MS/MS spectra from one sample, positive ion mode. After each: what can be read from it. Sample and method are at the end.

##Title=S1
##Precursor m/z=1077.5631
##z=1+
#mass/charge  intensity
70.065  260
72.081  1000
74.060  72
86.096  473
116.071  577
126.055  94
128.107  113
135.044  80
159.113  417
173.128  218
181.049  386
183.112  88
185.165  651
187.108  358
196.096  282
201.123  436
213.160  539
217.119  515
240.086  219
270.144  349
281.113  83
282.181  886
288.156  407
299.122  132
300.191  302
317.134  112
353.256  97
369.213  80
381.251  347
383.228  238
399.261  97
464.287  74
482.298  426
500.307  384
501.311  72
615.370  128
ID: Low-mass fragments fit 116.071 C5H10NO2+, 86.096 C5H12N+, 72.081 C4H10N+. Possible markers: 86.096 (leucine or isoleucine immonium). It comes off at 137 s.

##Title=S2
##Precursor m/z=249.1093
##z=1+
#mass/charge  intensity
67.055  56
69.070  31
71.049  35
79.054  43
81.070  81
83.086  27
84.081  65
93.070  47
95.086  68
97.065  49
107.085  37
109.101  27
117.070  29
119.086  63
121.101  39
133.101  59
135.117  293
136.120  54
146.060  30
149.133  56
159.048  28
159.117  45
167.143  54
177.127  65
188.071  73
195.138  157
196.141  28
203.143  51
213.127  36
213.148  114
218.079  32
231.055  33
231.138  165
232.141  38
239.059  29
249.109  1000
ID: Low-mass fragments fit 135.117 C10H15+, 95.086 C7H11+, 81.070 C6H9+. It comes off at 135 s.

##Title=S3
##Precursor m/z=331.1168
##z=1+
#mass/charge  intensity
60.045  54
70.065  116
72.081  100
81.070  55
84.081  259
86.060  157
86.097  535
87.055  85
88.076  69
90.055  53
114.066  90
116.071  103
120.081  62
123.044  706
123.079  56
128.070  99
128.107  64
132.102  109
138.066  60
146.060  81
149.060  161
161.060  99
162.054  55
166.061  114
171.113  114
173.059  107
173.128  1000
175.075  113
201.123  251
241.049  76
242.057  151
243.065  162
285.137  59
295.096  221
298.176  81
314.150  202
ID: Losses from the precursor: 2 H2O to 295.096. Low-mass fragments fit 86.097 C5H12N+, 86.060 C4H8NO+, 84.081 C5H10N+. Possible markers: 86.097 (leucine or isoleucine immonium), 84.081 (lysine or pipecolate immonium). It comes off at 134 s.

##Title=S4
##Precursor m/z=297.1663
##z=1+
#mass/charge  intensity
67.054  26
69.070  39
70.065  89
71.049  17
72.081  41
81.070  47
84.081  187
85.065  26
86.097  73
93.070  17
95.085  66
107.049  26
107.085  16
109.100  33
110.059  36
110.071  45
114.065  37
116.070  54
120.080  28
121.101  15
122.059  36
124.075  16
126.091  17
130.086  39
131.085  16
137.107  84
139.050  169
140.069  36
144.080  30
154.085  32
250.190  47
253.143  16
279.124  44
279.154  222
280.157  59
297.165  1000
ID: Low-mass fragments fit 86.097 C5H12N+, 84.081 C5H10N+, 70.065 C4H8N+. Possible markers: 86.097 (leucine or isoleucine immonium), 84.081 (lysine or pipecolate immonium), 70.065 (proline immonium). It comes off at 138 s.

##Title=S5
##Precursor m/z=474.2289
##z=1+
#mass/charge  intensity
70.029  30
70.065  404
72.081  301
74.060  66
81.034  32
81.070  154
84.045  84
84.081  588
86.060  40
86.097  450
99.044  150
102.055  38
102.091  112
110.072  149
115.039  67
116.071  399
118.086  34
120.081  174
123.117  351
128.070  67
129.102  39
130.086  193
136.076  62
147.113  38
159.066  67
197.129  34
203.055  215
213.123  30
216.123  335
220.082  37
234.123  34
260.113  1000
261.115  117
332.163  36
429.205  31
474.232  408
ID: Low-mass fragments fit 86.097 C5H12N+, 84.081 C5H10N+, 70.065 C4H8N+. Possible markers: 86.097 (leucine or isoleucine immonium), 84.081 (lysine or pipecolate immonium), 70.065 (proline immonium). It comes off at 138 s.

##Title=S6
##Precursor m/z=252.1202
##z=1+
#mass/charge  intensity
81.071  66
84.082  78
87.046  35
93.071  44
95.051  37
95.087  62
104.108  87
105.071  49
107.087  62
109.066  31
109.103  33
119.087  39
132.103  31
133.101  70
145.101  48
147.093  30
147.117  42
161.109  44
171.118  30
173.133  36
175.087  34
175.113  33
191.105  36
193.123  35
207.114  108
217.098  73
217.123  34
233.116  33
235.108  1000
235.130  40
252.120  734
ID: Tentative composition C11H19NNaO4+. This ion alone may not settle the call. Much of the strong signal is not assigned to this ion. It comes off at 137 s.

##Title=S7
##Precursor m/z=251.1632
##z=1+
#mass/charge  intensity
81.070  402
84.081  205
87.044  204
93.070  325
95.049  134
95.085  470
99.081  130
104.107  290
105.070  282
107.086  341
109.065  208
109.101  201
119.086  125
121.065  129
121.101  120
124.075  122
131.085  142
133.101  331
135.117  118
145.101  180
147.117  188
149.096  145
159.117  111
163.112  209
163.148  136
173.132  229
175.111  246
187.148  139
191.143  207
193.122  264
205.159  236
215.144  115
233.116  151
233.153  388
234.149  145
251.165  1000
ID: Losses from the precursor: H2O to 233.153, CH2O2 to 205.159, C2H4O2 to 191.143, CH2O2 + H2O to 187.148. Low-mass fragments fit 107.086 C8H11+, 95.085 C7H11+, 81.070 C6H9+. It comes off at 136 s.

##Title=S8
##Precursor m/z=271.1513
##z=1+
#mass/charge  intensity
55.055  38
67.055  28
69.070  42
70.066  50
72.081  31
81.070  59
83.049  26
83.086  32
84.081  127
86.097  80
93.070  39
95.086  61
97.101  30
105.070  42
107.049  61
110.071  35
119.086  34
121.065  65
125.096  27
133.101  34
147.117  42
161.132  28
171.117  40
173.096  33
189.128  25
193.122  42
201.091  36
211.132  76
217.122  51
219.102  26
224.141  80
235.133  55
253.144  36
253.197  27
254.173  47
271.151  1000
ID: Low-mass fragments fit 95.086 C7H11+, 86.097 C5H12N+, 84.081 C5H10N+. Possible markers: 86.097 (leucine or isoleucine immonium), 84.081 (lysine or pipecolate immonium). Tentative formulas, best first: C8H24N4O4P+ 0.28. It comes off at 137 s.

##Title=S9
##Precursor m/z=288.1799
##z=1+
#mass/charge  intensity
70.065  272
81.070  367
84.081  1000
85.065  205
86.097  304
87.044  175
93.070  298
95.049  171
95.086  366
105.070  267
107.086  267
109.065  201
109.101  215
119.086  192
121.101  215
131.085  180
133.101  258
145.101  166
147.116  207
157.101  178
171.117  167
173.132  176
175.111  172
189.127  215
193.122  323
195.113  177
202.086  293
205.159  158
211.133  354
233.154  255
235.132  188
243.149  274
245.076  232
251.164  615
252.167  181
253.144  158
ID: Losses from the precursor: H2O + NH3 to 253.144. Tentative composition C14H26NO5+. Confidence 0.85. It comes off at 137 s.

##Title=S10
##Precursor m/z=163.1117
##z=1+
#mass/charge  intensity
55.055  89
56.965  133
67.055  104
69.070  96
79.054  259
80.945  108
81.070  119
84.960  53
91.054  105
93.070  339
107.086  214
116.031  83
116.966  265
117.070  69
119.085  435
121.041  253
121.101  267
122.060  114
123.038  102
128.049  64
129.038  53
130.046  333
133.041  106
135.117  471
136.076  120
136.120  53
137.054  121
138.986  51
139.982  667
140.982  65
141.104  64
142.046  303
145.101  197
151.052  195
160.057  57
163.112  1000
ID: Losses from the precursor: H2O to 145.101, CO to 135.117, C2H6O to 117.070. Main product ions: 145.101 C11H13+, 135.117 C10H15+, 119.085 C9H11+, 107.086 C8H11+, 93.070 C7H9+, 79.054 C6H7+. Ion formula C11H15O+; adduct and structure open. It comes off at 130 s.

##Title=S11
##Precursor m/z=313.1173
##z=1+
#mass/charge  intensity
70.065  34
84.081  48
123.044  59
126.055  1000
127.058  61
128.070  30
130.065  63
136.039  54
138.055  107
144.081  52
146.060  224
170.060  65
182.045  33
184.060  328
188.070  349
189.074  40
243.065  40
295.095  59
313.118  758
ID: [M+H]+ of C17H16N2O4; best candidate, uncertain: Calipyridone C, Cc1cc(O)cc(=O)n1C(Cc1c[nH]c2ccccc12)C(=O)O. Confidence 0.51. It comes off at 133 s.
Structure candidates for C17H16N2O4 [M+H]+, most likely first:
- 51% Calipyridone C, Cc1cc(O)cc(=O)n1C(Cc1c[nH]c2ccccc12)C(=O)O
- 3% 2-(2,6-dihydroxyanilino)-3-(1H-indol-3-yl)propanoic acid, O=C(O)C(Cc1c[nH]c2ccccc12)Nc1c(O)cccc1O
- 46% not listed

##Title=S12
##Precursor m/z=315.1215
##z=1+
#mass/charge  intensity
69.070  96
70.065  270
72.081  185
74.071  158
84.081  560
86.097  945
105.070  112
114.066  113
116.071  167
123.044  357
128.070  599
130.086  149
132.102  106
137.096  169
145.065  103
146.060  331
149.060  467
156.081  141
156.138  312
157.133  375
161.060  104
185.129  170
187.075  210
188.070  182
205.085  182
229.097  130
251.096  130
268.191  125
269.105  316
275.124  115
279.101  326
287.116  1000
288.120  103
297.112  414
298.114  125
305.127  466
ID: Probably not a sample metabolite as such: calcium adduct ion, CaC12H23N2O5+. Confidence 0.58. It comes off at 131 s.

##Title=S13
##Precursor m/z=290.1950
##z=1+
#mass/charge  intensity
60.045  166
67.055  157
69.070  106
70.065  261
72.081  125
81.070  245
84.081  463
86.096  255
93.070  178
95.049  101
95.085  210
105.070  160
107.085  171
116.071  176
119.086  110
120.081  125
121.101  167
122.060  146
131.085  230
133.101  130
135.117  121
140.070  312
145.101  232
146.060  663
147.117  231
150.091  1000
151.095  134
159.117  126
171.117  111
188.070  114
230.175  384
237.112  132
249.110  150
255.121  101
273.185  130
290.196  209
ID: Losses from the precursor: C2H4O2 to 230.175. Tentative composition C14H28NO5+. This ion alone may not settle the call. Confidence 0.57. It comes off at 133 s.

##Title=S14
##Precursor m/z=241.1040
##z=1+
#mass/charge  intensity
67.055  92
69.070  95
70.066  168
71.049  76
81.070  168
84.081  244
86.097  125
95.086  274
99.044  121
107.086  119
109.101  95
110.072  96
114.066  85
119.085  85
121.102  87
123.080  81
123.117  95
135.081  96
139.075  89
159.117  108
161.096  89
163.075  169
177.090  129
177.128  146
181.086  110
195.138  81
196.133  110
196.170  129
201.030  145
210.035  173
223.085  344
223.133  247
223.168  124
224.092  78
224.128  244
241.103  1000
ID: Low-mass fragments fit 99.044 C5H7O2+, 95.086 C7H11+, 81.070 C6H9+. It comes off at 131 s.

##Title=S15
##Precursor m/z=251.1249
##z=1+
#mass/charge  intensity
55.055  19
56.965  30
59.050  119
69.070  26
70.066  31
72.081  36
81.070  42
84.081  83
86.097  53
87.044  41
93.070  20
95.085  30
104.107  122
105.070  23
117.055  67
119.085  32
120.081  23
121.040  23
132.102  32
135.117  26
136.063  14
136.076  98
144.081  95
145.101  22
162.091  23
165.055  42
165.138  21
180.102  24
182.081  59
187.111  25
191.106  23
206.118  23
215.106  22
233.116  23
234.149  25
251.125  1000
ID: Low-mass fragments fit 144.081 C10H10N+, 104.107 C5H14NO+, 59.050 C3H7O+. Possible markers: 104.107 (choline). Tentative formulas, best first: C9H19N2O6+ 0.14. It comes off at 130 s.

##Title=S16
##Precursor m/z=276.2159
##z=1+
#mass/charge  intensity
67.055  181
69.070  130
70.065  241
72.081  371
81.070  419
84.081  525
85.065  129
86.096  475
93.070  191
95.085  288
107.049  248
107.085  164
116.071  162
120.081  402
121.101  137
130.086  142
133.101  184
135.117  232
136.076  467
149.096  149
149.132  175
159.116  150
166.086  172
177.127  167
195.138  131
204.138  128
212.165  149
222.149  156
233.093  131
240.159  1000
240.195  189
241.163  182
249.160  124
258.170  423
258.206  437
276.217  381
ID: Losses from the precursor: H2O to 258.206, 2 H2O to 240.195. Tentative composition C14H30NO4+. A better scan would help confirm this. Confidence 0.75. It comes off at 131 s.

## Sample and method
Species: Mus musculus
Acquired on: Q Exactive
Study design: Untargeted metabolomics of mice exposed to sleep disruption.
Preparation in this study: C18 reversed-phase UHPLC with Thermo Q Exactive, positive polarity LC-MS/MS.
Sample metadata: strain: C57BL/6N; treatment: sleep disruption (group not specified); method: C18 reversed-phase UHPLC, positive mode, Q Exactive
Study: ONR MouseStudy
MassIVE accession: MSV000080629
